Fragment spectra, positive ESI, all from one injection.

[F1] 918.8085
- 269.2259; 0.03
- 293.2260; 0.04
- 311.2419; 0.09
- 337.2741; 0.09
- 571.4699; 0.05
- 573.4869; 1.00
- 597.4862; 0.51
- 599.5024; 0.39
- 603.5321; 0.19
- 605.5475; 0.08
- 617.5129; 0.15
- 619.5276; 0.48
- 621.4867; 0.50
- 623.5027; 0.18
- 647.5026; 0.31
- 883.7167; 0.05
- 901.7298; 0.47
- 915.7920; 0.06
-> Tentative composition C57H108NO7+. It comes off at 593 s.

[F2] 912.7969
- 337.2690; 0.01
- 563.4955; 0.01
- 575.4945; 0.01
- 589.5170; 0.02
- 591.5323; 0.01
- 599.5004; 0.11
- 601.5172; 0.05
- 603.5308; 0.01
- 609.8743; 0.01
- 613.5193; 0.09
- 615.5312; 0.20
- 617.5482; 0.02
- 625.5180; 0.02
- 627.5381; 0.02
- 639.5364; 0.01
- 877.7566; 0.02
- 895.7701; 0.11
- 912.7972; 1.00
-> Ion formula C58H106NO6+; adduct and structure open. It comes off at 627 s.

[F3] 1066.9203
- 239.2374; 0.03
- 264.2688; 0.03
- 383.2791; 0.03
- 401.2902; 0.07 C22H41O6+
- 602.5881; 0.06 C40H76NO2+
- 620.5991; 0.07 C40H78NO3+
- 622.6121; 0.06 C40H80NO3+
- 630.6188; 0.09 C42H80NO2+
- 640.6232; 0.14 C40H82NO4+
- 648.6295; 0.19 C42H82NO3+
- 666.6390; 0.05 C42H84NO4+
- 872.7109; 0.28
- 1048.9091; 1.00 C64H122NO9+ loss of H2O
- 1066.9198; 0.38 C64H124NO10+ (precursor)
-> [M+H]+ of C64H123NO10; a weak lead is CCCCCCCCCCCC=CC(O)C(COC1OC(CO)C(O)C(O)C1OC(=O)CCCCCCCCCCCCCCC)NC(=O)C(O)CCCCCCCCCCCCCCCCCCCCCCCC or something close to it. Class: Sphingolipids. It comes off at 599 s.

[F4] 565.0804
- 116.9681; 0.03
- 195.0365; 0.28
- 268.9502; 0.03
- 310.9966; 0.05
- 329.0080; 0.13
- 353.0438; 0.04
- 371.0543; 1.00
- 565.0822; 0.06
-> Tentative formulas, best first: C27H22N2O8PS+ 0.13. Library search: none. It comes off at 658 s.

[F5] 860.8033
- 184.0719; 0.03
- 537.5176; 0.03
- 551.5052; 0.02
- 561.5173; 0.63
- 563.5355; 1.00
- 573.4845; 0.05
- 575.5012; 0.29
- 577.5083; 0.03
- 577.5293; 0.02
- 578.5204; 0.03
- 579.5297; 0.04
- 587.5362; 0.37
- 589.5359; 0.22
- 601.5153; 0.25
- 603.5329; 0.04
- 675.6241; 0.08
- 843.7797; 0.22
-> Ion formula C55H106NO5+; adduct and structure open. A better scan would help confirm this. It comes off at 651 s.

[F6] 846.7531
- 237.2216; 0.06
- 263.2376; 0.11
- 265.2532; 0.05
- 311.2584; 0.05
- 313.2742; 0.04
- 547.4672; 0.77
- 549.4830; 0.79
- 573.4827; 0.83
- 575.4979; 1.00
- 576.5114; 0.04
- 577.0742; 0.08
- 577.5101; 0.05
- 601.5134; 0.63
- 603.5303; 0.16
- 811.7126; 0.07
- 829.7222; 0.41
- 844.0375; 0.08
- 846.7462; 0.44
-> Ion formula C53H100NO6+; adduct and structure open. A better scan would help confirm this. It comes off at 610 s.

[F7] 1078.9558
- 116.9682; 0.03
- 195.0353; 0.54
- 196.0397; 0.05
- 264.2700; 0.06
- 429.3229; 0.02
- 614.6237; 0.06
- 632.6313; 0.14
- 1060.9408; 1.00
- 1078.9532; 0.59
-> Ion formula C66H128NO9+; adduct and structure open. A better scan would help confirm this. It comes off at 625 s.

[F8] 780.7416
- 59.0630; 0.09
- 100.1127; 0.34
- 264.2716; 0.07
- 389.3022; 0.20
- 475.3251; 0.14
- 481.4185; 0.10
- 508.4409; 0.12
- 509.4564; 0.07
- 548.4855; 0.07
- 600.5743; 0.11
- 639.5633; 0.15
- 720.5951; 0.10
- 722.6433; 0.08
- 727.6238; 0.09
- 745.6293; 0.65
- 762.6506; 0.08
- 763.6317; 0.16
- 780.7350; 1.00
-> Tentative composition C49H98NO5+. It comes off at 580 s.

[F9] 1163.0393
- 264.2686; 0.04 C18H34N+
- 614.6232; 0.05
- 632.6320; 0.13
- 650.6406; 0.02
- 1145.0391; 1.00 C72H138NO8+ loss of H2O
- 1163.0485; 0.51 C72H140NO9+ (precursor)
-> Ion C72H140NO9+, likely [M+H]+ of C72H139NO9; structure open. It comes off at 660 s.
Candidates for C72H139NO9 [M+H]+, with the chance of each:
  CCCCCCCCCCCCCC=CC(O)C(COC1OC(CO)C(O)C(O)C1OC(=O)CCCCCCCCCCCCCCCCCCCCCCC)NC(=O)CCCCCCCCCCCCCCCCCCCCCCC (in silico), p=0.17
  other, p=0.83

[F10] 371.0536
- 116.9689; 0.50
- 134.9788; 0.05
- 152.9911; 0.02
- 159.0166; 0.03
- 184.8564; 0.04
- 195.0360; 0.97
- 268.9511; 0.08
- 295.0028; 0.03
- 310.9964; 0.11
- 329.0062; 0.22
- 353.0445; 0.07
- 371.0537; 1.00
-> Likely metal adduct ion. It comes off at 663 s.

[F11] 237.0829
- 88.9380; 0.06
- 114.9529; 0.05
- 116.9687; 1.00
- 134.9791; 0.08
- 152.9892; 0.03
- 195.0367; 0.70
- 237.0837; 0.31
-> Likely calcium adduct ion: CaC8H21O3S+. It comes off at 671 s.

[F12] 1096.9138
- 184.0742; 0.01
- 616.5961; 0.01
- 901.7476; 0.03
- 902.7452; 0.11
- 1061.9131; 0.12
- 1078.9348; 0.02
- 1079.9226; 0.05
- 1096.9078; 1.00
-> Tentative composition C66H123NNaO9+. This ion alone may not settle the call. It comes off at 599 s.

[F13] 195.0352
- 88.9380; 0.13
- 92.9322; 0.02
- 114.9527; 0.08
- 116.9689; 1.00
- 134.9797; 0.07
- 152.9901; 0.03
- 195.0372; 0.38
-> Likely inorganic or metal-containing ion. It comes off at 658 s.

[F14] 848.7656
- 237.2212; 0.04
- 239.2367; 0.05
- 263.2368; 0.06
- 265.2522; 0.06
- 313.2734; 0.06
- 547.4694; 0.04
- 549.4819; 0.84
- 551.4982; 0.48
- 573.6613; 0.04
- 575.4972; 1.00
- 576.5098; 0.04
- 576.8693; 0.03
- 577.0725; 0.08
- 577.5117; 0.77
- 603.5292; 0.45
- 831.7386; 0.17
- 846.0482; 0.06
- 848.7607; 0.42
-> Tentative composition C53H102NO6+. This ion alone may not settle the call. It comes off at 623 s.

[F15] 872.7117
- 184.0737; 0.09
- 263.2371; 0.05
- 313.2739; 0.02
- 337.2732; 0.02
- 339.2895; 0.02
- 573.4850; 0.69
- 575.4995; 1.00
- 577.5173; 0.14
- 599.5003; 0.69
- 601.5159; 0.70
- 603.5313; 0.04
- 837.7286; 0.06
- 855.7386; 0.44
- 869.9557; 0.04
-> Tentative composition C50H99NO8P+. This ion alone may not settle the call. It comes off at 672 s.

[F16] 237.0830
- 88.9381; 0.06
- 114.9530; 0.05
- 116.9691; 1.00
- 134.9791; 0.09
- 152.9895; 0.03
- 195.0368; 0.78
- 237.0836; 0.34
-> Likely calcium adduct ion: CaC8H21O3S+. It comes off at 648 s.

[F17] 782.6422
- 184.0730; 0.03 C9H12O4+•
- 264.2682; 0.10 C18H34N+
- 282.2776; 0.01
- 356.3547; 0.01 C22H46NO2+
- 495.4310; 0.01
- 508.4466; 0.02
- 509.4538; 0.01
- 523.4550; 0.01
- 523.4823; 0.01
- 536.4836; 0.01
- 538.4847; 0.01 C33H64NO4+
- 564.5074; 0.01
- 578.5285; 0.02
- 590.5994; 0.02
- 602.5895; 0.17 C40H76NO2+ loss of C6H12O6
- 604.6012; 0.03 C40H78NO2+ loss of C6H10O6
- 620.5977; 0.05 C40H78NO3+ loss of C6H10O5
- 782.6475; 1.00 C46H88NO8+ (precursor)
-> A weak lead: HexCer 40:2;O2, C46H87NO8, [M+H]+. It comes off at 602 s.

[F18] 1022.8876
- 116.9682; 0.02
- 195.0367; 0.41
- 196.0400; 0.04
- 264.2683; 0.08 C18H34N+
- 576.5714; 0.03
- 586.5930; 0.05 C40H76NO+
- 604.5993; 0.13
- 632.6336; 0.03
- 1004.8840; 1.00 C62H118NO8+ loss of H2O
- 1022.8917; 0.39 C62H120NO9+ (precursor)
-> Ion C62H120NO9+, likely [M+H]+ of C62H119NO9; structure open. Class: Sphingolipids. A better scan would help confirm this. It comes off at 596 s.
Candidates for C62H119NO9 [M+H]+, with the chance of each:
  CCCCCCCCCCCCCC=CC(O)C(COC1OC(CO)C(O)C(O)C1OC(=O)CCCCCCCCCCCCCCC)NC(=O)CCCCCCCCCCCCCCCCCCCCC (in silico), p=0.16
  CCCCCCCCCCCCCC=CC(O)C(COC1OC(COC(=O)CCCCCCCCCCCCCCC)C(O)C(O)C1O)NC(=O)CCCCCCCCCCCCCCCCCCCCC (in silico), p=0.03
  other, p=0.81

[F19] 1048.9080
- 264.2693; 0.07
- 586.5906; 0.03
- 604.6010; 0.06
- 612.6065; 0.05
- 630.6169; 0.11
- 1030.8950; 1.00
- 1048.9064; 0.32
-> Tentative composition C64H122NO9+. It comes off at 593 s.

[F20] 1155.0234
- 261.2234; 0.01
- 279.0926; 0.01
- 573.4893; 0.05
- 575.5032; 0.08
- 577.5167; 0.06
- 599.5034; 0.11
- 601.5194; 0.20
- 603.5332; 0.09
- 837.7287; 0.01
- 853.7277; 0.01
- 855.7408; 0.28 C55H99O6+
- 857.7560; 0.08 C55H101O6+
- 863.7461; 0.01
- 872.7726; 0.01
- 881.7574; 0.27 C57H101O6+
- 883.7716; 0.03 C57H103O6+
- 1137.9946; 0.04 C73H133O8+ loss of NH3
- 1155.0244; 1.00 C73H136NO8+ (precursor)
-> [M+NH4]+ of C73H132O8; a weak lead is CCCCCC=CCC=CCCCCCCCC(=O)OCC(COC(=O)CCCCCCCC=CCC=CCCCCC)OC(=O)CCCCCC(CCCCCCCCCCC)OC(=O)CCCCCCCCCCCCCCC or something close to it. Class: Glycerolipids. It comes off at 676 s.
Candidates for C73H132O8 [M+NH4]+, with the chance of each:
  CCCCCC=CCC=CCCCCCCCC(=O)OCC(COC(=O)CCCCCCCC=CCC=CCCCCC)OC(=O)CCCCCCCC(CCCCCCCCC)OC(=O)CCCCCCCCCCCCCCC, p=0.22
  CCCCCC=CCC=CCCCCCCCC(=O)OCC(COC(=O)CCCCCCCC=CCC=CCCCCC)OC(=O)CCCCCC(CCCCCCCCCCC)OC(=O)CCCCCCCCCCCCCCC, p=0.18
  CCCCCC=CCC=CCCCCCCCC(=O)OCC(COC(=O)CCCCCCCC=CCC=CCCCCC)OC(=O)CCCC(CCCCCCCCCCCCC)OC(=O)CCCCCCCCCCCCCCC, p=0.13
  other, p=0.47

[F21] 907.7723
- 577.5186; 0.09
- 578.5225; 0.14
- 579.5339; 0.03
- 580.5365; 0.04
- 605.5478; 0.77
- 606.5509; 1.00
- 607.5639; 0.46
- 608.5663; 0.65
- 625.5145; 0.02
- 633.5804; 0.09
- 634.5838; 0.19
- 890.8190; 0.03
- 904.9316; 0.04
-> Ion formula C57H104NaO6+; adduct and structure open. This ion alone may not settle the call. It comes off at 665 s.

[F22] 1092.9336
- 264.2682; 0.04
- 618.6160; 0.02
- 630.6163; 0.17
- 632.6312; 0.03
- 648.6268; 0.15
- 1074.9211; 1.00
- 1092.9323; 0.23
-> Ion formula C66H126NO10+; adduct and structure open. It comes off at 604 s.

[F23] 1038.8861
- 239.2366; 0.03
- 264.2677; 0.05 C18H34N+
- 313.2721; 0.02
- 339.2879; 0.02
- 383.2784; 0.03
- 401.2877; 0.06
- 574.5531; 0.04
- 577.5154; 0.04
- 592.5669; 0.03
- 602.5840; 0.12 C40H76NO2+
- 612.5869; 0.04
- 620.5950; 0.20 C40H78NO3+
- 638.6032; 0.06
- 844.6736; 0.05
- 1020.8751; 1.00 C62H118NO9+ loss of H2O
- 1038.8765; 0.44
-> Ion C62H120NO10+, likely [M+H]+ of C62H119NO10; structure open. Class: Sphingolipids. It comes off at 584 s.
Candidates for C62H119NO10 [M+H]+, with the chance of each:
  CCCCCCCCCCCCCC=CC(O)C(COC1OC(CO)C(O)C(O)C1OC(=O)CCCCCCCCCCCCCCC)NC(=O)C(O)CCCCCCCCCCCCCCCCCCCC, p=0.08
  CCCCCCCCCCCC=CC(O)C(COC1OC(CO)C(O)C(O)C1OC(=O)CCCCCCCCCCCCCCC)NC(=O)C(O)CCCCCCCCCCCCCCCCCCCCCC, p=0.05
  other, p=0.87

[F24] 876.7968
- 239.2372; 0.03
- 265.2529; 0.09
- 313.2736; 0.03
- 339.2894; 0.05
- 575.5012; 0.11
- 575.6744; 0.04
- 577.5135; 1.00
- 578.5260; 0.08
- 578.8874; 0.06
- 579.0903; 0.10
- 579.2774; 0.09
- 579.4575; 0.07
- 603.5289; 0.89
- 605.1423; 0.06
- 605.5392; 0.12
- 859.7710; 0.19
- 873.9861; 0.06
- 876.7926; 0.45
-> Tentative composition C55H106NO6+. This spectrum alone may not be enough to confirm it. It comes off at 636 s.

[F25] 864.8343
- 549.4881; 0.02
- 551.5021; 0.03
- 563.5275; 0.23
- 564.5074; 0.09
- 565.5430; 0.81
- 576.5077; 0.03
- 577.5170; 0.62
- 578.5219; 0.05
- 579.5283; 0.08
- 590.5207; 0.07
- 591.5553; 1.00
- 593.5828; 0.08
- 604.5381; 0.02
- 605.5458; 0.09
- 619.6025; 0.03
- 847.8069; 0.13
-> Ion formula C55H110NO5+; adduct and structure open. A better scan would help confirm this. It comes off at 676 s.

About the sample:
Species: Mus musculus
Run details: treatment: high-fat diet (54% kcal lard); genotype: wild type; strain: BL6 (C57BL/6J); material: sciatic nerve; time: 36 weeks of age; method: QTOF positive mode
Study: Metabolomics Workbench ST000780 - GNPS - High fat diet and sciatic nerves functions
